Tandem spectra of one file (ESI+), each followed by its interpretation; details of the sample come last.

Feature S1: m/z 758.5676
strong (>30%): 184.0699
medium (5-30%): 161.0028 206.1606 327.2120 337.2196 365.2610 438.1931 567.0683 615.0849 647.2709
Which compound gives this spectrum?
Ion formula probably C42H81NO8P+. RT 6.0 min.

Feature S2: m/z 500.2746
strong (>30%): 337.2756 361.2755 457.2318 [C21H39NaO7P+ (C2H5N lost)]
medium (5-30%): 95.0776 120.9637 145.9909 195.0016 [C3H9NaO6P+] 330.2849 377.2633 [C21H38NaO4+ (C2H6NO3P lost)] 458.2361
What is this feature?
Probably LPE 18:2, C23H44NO7P, as [M+Na]+. RT 6.5 min.

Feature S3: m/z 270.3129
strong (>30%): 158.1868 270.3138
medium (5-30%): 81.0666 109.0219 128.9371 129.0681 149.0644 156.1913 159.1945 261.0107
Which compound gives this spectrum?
Ion formula probably C18H40N+. A better scan would help confirm this. Much of the strong signal is not assigned to this ion. RT 6.5 min.

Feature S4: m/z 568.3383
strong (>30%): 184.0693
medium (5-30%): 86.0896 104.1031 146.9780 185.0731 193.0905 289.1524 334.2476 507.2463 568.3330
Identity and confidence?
Ion formula C30H51NO7P+; adduct and structure open. RT 6.6 min.

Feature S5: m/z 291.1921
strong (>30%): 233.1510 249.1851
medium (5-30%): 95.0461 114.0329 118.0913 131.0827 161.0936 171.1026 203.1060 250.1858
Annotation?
No confident formula. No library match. RT 6.6 min.

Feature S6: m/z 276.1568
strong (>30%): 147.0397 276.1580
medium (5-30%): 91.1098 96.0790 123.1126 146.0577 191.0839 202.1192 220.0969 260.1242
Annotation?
Ion formula probably C16H22NO3+. The call may need more than this one scan. RT 6.6 min.

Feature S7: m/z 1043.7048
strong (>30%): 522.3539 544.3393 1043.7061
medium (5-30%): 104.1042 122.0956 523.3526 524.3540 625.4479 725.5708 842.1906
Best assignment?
Ion formula C52H105N2O14P2+; adduct and structure open. This ion alone may not settle the call. Much of the strong signal is not assigned to this ion. RT 6.9 min.

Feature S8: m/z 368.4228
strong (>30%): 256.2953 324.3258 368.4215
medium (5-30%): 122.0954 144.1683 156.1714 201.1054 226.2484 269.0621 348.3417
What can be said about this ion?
Ion formula probably C25H54N+. A better scan would help confirm this. Much of the strong signal is not assigned to this ion. RT 8.2 min.

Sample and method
Source given for the study: Homo sapiens
Instrument: maXis
Study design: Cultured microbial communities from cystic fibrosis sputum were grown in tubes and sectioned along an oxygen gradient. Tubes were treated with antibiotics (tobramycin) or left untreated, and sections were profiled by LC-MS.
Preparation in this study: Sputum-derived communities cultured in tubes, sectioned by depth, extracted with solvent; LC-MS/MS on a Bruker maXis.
Sample: material: sputum culture section
Study: 3D WinCF Tubes
Repository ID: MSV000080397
